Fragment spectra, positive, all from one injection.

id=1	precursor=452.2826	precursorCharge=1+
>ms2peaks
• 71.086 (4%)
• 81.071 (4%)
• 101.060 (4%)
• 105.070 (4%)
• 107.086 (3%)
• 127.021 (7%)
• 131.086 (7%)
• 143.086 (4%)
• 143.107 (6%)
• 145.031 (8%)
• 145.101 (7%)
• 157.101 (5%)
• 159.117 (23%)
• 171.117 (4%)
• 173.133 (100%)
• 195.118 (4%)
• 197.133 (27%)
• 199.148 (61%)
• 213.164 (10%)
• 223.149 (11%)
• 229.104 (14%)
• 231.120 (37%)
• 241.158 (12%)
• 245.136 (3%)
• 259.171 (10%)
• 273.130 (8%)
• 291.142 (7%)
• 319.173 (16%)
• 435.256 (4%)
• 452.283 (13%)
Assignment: Ranked ion formulas (unconfirmed): C25H42NO4S+, score 0.84. Under C25H42NO4S+: fragment formulas: 435.256 C25H39O4S+, 319.173 C19H27O2S+, 291.142 C17H23O2S+, 231.120 C15H19S+, 229.104 C15H17S+, 223.149 C17H19+, 213.164 C16H21+, 199.148 C15H19+, 197.133 C15H17+, 173.133 C13H17+, 171.117 C13H15+, 159.117 C12H15+, 157.101 C12H13+, 145.101 C11H13+, 145.031 C6H9O2S+, 143.107 C8H15O2+, 131.086 C10H11+, 127.021 C6H7OS+, 105.070 C8H9+, 71.086 C5H11+. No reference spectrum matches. It comes off at 274 s.

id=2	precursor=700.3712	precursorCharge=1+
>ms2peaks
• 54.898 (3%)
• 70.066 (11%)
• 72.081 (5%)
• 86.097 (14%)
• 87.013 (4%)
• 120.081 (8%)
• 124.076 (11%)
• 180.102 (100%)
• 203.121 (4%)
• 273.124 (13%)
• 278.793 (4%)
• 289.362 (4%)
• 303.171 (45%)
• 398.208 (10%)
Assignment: Small ions: 124.076 C7H10NO+, 120.081 C8H10N+, 86.097 C5H12N+. No confident formula. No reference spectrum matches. It comes off at 208 s.

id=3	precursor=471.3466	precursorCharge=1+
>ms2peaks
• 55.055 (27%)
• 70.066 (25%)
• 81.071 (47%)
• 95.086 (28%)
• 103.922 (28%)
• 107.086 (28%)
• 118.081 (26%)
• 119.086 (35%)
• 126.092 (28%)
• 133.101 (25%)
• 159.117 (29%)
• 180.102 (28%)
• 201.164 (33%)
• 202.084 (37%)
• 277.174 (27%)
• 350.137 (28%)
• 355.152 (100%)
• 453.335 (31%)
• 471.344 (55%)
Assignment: Small ions: 159.117 C12H15+, 133.101 C10H13+, 126.092 C7H12NO+, 119.086 C9H11+, 107.086 C8H11+, 95.086 C7H11+, 81.071 C6H9+, 70.066 C4H8N+. Commonly read as 70.066 (proline immonium), though other structures fit. No confident formula. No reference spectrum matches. It comes off at 244 s.

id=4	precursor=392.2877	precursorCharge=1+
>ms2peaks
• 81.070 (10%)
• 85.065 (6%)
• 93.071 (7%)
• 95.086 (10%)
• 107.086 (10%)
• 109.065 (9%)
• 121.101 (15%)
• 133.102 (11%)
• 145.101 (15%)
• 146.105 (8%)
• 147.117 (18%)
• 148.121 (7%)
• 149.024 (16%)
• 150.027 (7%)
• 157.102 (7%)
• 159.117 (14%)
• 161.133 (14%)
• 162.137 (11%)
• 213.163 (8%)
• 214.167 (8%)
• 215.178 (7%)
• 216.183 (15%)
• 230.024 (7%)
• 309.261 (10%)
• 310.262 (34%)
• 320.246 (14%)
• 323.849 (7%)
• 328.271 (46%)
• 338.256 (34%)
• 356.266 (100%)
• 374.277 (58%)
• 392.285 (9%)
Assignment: The ion is C24H39O4+. What was isolated is the M+1 isotope of that ion. It comes off at 269 s.

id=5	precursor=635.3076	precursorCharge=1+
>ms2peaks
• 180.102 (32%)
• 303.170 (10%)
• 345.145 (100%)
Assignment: Ion C34H43N4O8+, likely [M+H]+ of C34H42N4O8; structure open. Class: Tetrapyrroles and derivatives. It comes off at 250 s.
Fragment ions: 345.145 C18H21N2O5+; 303.170 C17H23N2O3+; 180.102 C10H14NO2+

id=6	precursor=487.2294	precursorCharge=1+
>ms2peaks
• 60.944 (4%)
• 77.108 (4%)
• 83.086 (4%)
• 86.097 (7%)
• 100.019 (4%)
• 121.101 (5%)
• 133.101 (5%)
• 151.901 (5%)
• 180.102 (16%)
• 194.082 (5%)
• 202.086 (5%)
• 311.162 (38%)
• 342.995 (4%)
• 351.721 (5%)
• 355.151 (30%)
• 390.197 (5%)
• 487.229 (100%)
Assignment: Small ions: 133.101 C10H13+, 121.101 C9H13+, 86.097 C5H12N+, 83.086 C6H11+. Commonly read as 86.097 (leucine or isoleucine immonium), though other structures fit. No confident formula. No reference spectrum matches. It comes off at 223 s.

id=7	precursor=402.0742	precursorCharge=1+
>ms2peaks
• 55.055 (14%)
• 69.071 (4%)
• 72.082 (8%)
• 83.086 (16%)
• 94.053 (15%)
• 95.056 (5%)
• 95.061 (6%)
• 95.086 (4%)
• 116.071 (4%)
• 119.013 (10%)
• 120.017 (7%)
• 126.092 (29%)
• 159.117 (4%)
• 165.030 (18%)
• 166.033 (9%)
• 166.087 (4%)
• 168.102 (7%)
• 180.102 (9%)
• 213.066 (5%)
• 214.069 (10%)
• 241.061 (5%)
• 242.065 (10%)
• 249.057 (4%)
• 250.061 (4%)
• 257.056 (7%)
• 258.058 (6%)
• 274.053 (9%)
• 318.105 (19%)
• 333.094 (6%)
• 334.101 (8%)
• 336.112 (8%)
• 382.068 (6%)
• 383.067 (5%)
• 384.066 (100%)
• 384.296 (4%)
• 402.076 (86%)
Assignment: Small ions: 126.092 C7H12NO+, 83.086 C6H11+, 55.055 C4H7+. No confident formula. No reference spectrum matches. It comes off at 222 s.

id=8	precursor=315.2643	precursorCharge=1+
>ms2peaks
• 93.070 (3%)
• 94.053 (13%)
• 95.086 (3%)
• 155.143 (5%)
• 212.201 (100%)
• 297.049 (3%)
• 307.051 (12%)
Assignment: Tentatively 2-[3-(decanoylamino)propyl-dimethylazaniumyl]acetate, CCCCCCCCCC(=O)NCCC[N+](C)(C)CC(=O)[O-] (C17H34N2O3, [M+H]+). Class: Carboxylic acids and derivatives. It comes off at 221 s.
Candidates for C17H34N2O3 [M+H]+, with the chance of each: 2-[3-(decanoylamino)propyl-dimethylazaniumyl]acetate, CCCCCCCCCC(=O)NCCC[N+](C)(C)CC(=O)[O-] (0.63); something else (0.37)
Fragment ions: 212.201 C13H26NO+; 155.143 C10H19O+; 94.053 C5H6N2+•

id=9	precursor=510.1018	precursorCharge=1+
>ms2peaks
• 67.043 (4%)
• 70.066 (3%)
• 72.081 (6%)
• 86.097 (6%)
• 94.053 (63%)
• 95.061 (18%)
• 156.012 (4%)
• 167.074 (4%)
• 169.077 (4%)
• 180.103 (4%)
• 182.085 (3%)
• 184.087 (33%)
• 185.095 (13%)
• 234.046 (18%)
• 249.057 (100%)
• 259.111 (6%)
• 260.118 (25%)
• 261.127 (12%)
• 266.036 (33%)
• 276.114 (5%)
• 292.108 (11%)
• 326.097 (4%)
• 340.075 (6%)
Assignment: Small ions: 95.061 C5H7N2+, 86.097 C5H12N+, 72.081 C4H10N+. Ranked ion formulas (unconfirmed): C19H21N5O10P+, score 0.23. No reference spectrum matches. It comes off at 203 s.

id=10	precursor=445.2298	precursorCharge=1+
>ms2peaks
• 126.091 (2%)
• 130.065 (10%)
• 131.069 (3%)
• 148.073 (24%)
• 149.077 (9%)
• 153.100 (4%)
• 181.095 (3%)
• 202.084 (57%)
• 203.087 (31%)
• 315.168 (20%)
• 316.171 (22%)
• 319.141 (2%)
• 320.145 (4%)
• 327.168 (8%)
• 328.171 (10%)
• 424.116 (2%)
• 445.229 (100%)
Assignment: Tentative composition C25H31N3NaO3+. What was isolated is the M+1 isotope of that ion. It comes off at 251 s.

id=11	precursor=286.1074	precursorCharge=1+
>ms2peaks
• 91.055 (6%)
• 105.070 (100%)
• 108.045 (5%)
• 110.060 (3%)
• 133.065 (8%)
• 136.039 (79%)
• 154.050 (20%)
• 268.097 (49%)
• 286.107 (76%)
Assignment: Tentatively 2-hydroxy-5-(3-phenylpropanoylamino)benzoic acid, O=C(CCc1ccccc1)Nc1ccc(O)c(C(=O)O)c1 (C16H15NO4, [M+H]+). Class: Benzene and substituted derivatives. It comes off at 225 s.
Candidates for C16H15NO4 [M+H]+, with the chance of each: 2-hydroxy-5-(3-phenylpropanoylamino)benzoic acid, O=C(CCc1ccccc1)Nc1ccc(O)c(C(=O)O)c1 (0.68); something else (0.32)
Fragment ions: 286.107 C16H16NO4+ (precursor); 268.097 C16H14NO3+ loss of H2O; 154.050 C7H8NO3+; 136.039 C7H6NO2+; 133.065 C9H9O+; 108.045 C6H6NO+; 105.070 C8H9+; 91.055 C7H7+

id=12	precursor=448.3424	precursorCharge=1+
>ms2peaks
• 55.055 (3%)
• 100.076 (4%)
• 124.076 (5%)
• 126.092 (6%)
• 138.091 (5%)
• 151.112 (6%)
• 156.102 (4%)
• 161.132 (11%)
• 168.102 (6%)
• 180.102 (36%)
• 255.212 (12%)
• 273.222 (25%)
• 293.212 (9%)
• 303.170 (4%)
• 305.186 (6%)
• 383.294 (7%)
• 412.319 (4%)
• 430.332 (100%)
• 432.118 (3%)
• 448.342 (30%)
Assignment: The ion is C27H46NO4+. Class: Steroids and steroid derivatives. A better scan would help confirm this. It comes off at 220 s.
Fragment ions: 448.342 C27H46NO4+ (precursor); 430.332 C27H44NO3+ loss of H2O; 383.294 C26H39O2+ loss of CH7NO2; 293.212 C18H29O3+; 273.222 C19H29O+; 255.212 C19H27+; 180.102 C10H14NO2+; 168.102 C9H14NO2+; 161.132 C12H17+; 156.102 C8H14NO2+; 151.112 C10H15O+; 138.091 C8H12NO+; 126.092 C7H12NO+; 124.076 C7H10NO+

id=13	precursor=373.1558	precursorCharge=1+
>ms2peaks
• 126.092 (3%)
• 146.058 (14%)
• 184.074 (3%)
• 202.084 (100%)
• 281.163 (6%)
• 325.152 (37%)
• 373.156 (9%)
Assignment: Mass differences fit CH4S to 325.152. Ranked ion formulas (unconfirmed): C18H26N2NaO3S+, score 0.11. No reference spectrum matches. It comes off at 220 s.

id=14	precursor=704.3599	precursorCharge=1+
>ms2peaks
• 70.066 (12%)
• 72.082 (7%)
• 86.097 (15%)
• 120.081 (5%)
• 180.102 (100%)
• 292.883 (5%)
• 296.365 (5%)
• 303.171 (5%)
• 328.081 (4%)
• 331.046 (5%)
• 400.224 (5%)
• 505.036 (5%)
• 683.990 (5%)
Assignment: Small ions: 86.097 C5H12N+, 70.066 C4H8N+. Ranked ion formulas (unconfirmed): C32H54N3O14+, score 0.27. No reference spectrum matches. It comes off at 215 s.

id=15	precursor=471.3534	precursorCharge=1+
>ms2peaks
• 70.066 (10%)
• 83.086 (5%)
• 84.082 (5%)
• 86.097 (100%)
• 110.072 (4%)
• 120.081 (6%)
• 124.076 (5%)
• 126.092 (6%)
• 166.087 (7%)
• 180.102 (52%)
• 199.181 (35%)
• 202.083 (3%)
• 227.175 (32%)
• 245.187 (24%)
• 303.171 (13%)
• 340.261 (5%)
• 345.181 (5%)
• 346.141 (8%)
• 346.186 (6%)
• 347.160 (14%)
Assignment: Ion C24H47N4O5+, likely [M+H]+ of C24H46N4O5; structure open. It comes off at 199 s.
Fragment ions: 245.187 C12H25N2O3+; 227.175 C12H23N2O2+; 199.181 C11H23N2O+; 180.102 C10H14NO2+; 166.087 C9H12NO2+; 126.092 C7H12NO+; 124.076 C7H10NO+; 120.081 C8H10N+; 110.072 C5H8N3+; 86.097 C5H12N+; 84.082 C5H10N+; 83.086 C6H11+; 70.066 C4H8N+

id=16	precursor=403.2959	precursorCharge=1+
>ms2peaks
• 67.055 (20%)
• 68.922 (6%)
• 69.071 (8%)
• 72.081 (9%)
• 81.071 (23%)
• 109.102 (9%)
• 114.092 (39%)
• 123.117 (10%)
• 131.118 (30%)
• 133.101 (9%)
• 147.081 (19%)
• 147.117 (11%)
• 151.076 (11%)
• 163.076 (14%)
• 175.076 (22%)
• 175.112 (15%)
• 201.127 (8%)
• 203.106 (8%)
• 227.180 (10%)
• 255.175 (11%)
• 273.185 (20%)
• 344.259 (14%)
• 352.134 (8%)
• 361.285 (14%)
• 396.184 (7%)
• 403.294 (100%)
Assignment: Mass differences fit C2H2O to 361.285. Ranked ion formulas (unconfirmed): C24H39N2O3+, score 0.67. If right, neutral C24H38N2O3, [M+H]+. Under C24H39N2O3+: peaks explained: 361.285 C22H37N2O2+, 344.259 C22H34NO2+, 273.185 C18H25O2+, 255.175 C18H23O+, 227.180 C17H23+, 201.127 C14H17O+, 175.112 C12H15O+, 175.076 C11H11O2+, 163.076 C10H11O2+, 151.076 C9H11O2+, 147.117 C11H15+, 147.081 C10H11O+, 133.101 C10H13+, 131.118 C6H15N2O+, 123.117 C9H15+, 114.092 C6H12NO+, 109.102 C8H13+, 81.071 C6H9+, 72.081 C4H10N+, 69.071 C5H9+, 67.055 C5H7+. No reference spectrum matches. It comes off at 270 s.

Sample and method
Species: Homo sapiens
Instrument: Q Exactive
Sample: clinical group: rheumatoid arthritis; material: feces; method: C18 reverse phase, ESI positive, Q Exactive; time: visit T2; treatment: anti-inflammatory diet; extract: methanol-water (1:1)
Data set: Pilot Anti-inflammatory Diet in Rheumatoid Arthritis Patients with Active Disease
